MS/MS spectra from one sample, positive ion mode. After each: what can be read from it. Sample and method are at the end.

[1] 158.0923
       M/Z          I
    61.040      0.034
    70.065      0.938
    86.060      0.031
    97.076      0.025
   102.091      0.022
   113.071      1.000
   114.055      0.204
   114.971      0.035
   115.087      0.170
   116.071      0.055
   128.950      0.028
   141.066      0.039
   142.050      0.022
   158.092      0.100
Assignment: Mass differences fit HNCO to 115.087, CH3NO to 113.071. Fragment formulas: 116.071 C5H10NO2+, 115.087 C5H11N2O+, 114.055 C5H8NO2+, 113.071 C5H9N2O+, 70.065 C4H8N+. Likely Citrulline, NC(=O)NCCCC(N)C(=O)O (C6H13N3O3, [M+H-H2O]+). Class: Carboxylic acids and derivatives.
Candidates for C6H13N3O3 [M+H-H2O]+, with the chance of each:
- Citrulline, NC(=O)NCCCC(N)C(=O)O 0.86
- none of these 0.14

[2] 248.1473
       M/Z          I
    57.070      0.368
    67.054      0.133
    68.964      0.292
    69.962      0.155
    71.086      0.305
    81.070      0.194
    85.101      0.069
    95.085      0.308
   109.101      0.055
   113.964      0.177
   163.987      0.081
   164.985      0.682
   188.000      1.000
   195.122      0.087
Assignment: By mass alone: 109.101 C8H13+, 95.085 C7H11+, 85.101 C6H13+, 81.070 C6H9+, 71.086 C5H11+, 67.054 C5H7+, 57.070 C4H9+. No confident formula. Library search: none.

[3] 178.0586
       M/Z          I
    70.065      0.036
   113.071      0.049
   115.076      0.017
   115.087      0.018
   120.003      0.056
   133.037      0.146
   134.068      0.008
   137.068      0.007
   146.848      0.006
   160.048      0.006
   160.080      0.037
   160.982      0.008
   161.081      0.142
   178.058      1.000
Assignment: Mass differences fit CH3NO to 133.037. Likely formula C6H9N3O2 ([M+Na]+, ion C6H9N3NaO2+).

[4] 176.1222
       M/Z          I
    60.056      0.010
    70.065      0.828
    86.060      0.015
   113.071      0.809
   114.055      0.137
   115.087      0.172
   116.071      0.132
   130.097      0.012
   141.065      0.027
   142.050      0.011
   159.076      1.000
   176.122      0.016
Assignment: By mass alone: 70.065 C4H8N+. No confident formula. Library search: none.

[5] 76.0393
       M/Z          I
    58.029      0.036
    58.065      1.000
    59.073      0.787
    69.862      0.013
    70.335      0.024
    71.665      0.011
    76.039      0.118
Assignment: Ion formula C2H6NO2+; adduct and structure open. Much of the strong signal is not assigned to this ion.

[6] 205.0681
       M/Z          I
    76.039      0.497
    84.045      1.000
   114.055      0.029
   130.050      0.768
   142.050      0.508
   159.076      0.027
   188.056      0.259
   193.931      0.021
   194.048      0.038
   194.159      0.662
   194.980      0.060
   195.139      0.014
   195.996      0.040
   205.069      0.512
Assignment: By mass alone: 130.050 C5H8NO3+, 84.045 C4H6NO+, 76.039 C2H6NO2+. No confident formula. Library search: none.

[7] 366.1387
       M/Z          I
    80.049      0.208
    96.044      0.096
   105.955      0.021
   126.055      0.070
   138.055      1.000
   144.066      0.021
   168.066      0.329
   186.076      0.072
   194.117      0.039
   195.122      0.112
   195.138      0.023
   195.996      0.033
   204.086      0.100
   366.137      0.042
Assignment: Mass differences fit C6H10O5 to 204.086. Assigned ions: 168.066 C8H10NO3+, 138.055 C7H8NO2+. Tentatively Gal.beta.1-4GlcNAc, CC(=O)NC1C(O)OC(CO)C(OC2OC(CO)C(O)C(O)C2O)C1O or a related isomer (C14H25NO11, [M+H-H2O]+). Class: Organooxygen compounds.
Candidates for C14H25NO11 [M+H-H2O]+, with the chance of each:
- Gal.beta.1-4GlcNAc, CC(=O)NC1C(O)OC(CO)C(OC2OC(CO)C(O)C(O)C2O)C1O 0.64
- Glycan Lacto-N-biose, CC(=O)NC1C(O)OC(CO)C(O)C1OC1OC(CO)C(O)C(O)C1O 0.06
- none of these 0.30

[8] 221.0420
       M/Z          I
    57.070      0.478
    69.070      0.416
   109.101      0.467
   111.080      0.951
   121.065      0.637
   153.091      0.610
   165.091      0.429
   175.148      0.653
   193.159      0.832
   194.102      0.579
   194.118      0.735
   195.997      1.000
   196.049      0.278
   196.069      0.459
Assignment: By mass alone: 121.065 C8H9O+, 69.070 C5H9+. No confident formula. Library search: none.

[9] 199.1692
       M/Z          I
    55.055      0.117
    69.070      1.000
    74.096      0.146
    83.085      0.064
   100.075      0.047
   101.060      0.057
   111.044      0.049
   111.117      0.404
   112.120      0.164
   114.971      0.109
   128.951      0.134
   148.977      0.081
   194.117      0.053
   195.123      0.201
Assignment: Best ion formula, uncertain: C12H23O2+. The call may need more than this one scan.

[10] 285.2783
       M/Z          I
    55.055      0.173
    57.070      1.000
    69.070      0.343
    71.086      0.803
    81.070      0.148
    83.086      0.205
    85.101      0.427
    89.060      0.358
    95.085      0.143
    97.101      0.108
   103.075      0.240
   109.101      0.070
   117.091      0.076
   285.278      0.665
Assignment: Fragments: 85.101 C6H13+, 71.086 C5H11+, 57.070 C4H9+. Tentatively stearic acid, CCCCCCCCCCCCCCCCCC(=O)O or a related isomer (C18H36O2, [M+H]+). Class: Fatty Acyls.
Candidates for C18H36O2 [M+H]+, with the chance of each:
- stearic acid, CCCCCCCCCCCCCCCCCC(=O)O 0.51
- ethyl hexadecanoate, CCCCCCCCCCCCCCCC(=O)OCC 0.06
- none of these 0.43

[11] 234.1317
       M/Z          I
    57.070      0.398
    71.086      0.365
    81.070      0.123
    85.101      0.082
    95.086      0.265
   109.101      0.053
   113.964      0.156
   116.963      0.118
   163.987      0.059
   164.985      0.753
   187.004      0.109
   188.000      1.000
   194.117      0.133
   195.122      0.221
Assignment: By mass alone: 109.101 C8H13+, 95.086 C7H11+, 81.070 C6H9+, 71.086 C5H11+, 57.070 C4H9+. No confident formula. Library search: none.

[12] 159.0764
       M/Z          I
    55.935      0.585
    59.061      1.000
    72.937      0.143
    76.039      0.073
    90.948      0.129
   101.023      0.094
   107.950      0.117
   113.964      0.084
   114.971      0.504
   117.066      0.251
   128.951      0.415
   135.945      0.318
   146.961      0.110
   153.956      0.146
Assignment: Mass differences fit C2H2O to 117.066. By mass alone: 117.066 C4H9N2O2+, 101.023 C4H5O3+, 76.039 C2H6NO2+, 59.061 C2H7N2+. No confident formula. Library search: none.

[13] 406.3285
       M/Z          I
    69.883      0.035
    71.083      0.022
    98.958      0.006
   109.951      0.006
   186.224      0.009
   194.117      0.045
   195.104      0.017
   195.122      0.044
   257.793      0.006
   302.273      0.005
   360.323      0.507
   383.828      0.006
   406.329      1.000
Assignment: Mass differences fit CH2O2 to 360.323. Best ion formula, uncertain: C23H45NNaO3+.

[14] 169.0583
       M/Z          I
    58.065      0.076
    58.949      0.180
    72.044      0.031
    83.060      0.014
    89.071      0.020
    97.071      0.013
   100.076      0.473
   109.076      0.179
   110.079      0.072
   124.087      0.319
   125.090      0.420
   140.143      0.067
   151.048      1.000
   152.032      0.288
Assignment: Mass differences fit NH3 to 152.032, H2O to 151.048. Fragment formulas: 152.032 C5H7NNaO3+, 151.048 C5H8N2NaO2+, 100.076 C5H10NO+. Likely formula C5H10N2O3 ([M+Na]+, ion C5H10N2NaO3+). Class: Carboxylic acids and derivatives.
Candidates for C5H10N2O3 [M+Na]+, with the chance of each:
- Glutamine, NC(=O)CCC(N)C(=O)O 0.23
- none of these 0.77

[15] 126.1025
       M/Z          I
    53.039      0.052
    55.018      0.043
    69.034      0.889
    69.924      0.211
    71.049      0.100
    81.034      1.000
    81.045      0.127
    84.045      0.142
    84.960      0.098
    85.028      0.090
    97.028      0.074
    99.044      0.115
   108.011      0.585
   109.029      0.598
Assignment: Mass differences fit C2H7N to 81.045. Likely formula C6H11N3 ([M+H]+, ion C6H12N3+).

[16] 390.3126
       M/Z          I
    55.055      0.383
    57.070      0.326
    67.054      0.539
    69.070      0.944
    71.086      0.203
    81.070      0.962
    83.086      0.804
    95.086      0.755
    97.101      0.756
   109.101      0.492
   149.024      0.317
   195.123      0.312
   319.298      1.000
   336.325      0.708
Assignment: By mass alone: 109.101 C8H13+, 97.101 C7H13+, 95.086 C7H11+, 83.086 C6H11+, 81.070 C6H9+, 69.070 C5H9+, 67.054 C5H7+, 55.055 C4H7+. No confident formula. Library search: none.

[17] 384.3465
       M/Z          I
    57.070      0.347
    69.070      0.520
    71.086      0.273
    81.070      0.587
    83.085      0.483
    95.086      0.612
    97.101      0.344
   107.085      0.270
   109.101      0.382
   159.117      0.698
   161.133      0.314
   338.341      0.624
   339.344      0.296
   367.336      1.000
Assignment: Mass differences fit CH2O2 to 338.341. Fragments: 338.341 C22H44NO+, 159.117 C12H15+, 95.086 C7H11+, 83.085 C6H11+, 81.070 C6H9+, 69.070 C5H9+. Best ion formula, uncertain: C23H46NO3+.

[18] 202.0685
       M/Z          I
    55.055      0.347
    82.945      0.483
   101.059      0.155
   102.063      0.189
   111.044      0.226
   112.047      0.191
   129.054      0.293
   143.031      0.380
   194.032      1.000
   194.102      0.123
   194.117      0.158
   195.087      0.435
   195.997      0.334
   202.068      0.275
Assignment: Best ion formula, uncertain: C6H13NNaO5+. The call may need more than this one scan. Much of the strong signal is not assigned to this ion.

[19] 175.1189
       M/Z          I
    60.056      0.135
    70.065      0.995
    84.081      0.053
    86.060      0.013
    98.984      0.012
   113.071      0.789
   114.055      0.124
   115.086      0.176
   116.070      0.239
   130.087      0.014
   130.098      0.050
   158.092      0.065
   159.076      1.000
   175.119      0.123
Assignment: Likely Arginine, NC(N)=NCCCC(N)C(=O)O (C6H14N4O2, [M+H]+). Class: Carboxylic acids and derivatives.
Candidates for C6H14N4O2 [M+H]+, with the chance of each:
- Arginine, NC(N)=NCCCC(N)C(=O)O 0.88
- none of these 0.12

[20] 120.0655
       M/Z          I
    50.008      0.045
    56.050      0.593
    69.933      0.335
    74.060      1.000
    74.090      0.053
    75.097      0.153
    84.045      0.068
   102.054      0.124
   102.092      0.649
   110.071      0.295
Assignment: Mass differences fit H2O to 102.054, CH2O2 to 74.060, CH2O2 + H2O to 56.050. Tentatively threonine, CC(O)C(N)C(=O)O (C4H9NO3, [M+H]+). The call may need more than this one scan.
Candidates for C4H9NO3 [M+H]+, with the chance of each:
- threonine, CC(O)C(N)C(=O)O 0.54
- none of these 0.46

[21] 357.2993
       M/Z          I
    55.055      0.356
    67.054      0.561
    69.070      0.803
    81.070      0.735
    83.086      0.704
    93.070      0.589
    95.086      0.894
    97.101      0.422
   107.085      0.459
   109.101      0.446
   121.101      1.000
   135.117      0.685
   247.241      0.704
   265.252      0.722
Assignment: A weak lead: MG 18:1, C21H40O4, [M+H]+.

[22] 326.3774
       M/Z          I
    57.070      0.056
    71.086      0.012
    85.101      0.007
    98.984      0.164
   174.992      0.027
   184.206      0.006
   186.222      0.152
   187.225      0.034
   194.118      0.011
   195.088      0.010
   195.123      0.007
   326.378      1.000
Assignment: Ion formula C22H48N+; adduct and structure open.

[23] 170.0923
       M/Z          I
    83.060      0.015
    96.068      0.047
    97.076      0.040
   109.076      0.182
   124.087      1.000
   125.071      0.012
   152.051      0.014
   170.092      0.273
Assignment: Mass differences fit CH2O2 to 124.087. Fragments: 124.087 C6H10N3+, 109.076 C6H9N2+. Likely 1-Methyl-L-histidine, Cn1cnc(CC(N)C(=O)O)c1 (C7H11N3O2, [M+H]+). Class: Carboxylic acids and derivatives.
Candidates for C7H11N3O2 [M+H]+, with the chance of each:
- 1-Methyl-L-histidine, Cn1cnc(CC(N)C(=O)O)c1 0.79
- 3-methylhistidine, Cn1cncc1CC(N)C(=O)O 0.04
- none of these 0.17

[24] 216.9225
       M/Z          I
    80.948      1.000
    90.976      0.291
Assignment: Reads as salt cluster ion (C2H2O4ClNa4+).

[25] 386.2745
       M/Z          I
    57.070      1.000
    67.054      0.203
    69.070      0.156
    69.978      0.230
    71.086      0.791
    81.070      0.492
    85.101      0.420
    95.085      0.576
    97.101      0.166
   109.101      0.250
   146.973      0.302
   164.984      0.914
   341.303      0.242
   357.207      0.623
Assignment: By mass alone: 109.101 C8H13+, 97.101 C7H13+, 95.085 C7H11+, 85.101 C6H13+, 81.070 C6H9+, 71.086 C5H11+, 67.054 C5H7+, 57.070 C4H9+. No confident formula. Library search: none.

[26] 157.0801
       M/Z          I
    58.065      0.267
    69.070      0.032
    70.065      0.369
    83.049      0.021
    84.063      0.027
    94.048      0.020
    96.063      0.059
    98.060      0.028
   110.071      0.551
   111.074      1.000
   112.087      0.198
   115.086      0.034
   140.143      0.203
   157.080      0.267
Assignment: Mass differences fit CH2O2 to 111.074. By mass alone: 70.065 C4H8N+, 58.065 C3H8N+. No confident formula. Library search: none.

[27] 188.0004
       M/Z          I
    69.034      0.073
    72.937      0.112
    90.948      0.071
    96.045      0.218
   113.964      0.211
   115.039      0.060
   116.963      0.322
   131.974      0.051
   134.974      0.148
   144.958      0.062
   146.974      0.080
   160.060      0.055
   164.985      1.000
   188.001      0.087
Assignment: Reads as inorganic or metal-containing ion.

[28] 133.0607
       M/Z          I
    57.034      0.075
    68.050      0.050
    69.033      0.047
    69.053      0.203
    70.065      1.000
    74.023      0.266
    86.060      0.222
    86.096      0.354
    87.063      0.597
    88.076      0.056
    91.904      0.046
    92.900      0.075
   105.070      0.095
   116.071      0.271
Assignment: Assigned ions: 74.023 C2H4NO2+, 57.034 C3H5O+. Likely formula C4H8N2O3 ([M+H]+, ion C4H9N2O3+).

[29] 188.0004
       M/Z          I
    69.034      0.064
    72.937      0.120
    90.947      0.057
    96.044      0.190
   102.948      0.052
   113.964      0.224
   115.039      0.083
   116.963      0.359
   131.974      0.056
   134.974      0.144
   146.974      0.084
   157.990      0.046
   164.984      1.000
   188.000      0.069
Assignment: Reads as inorganic or metal-containing ion.
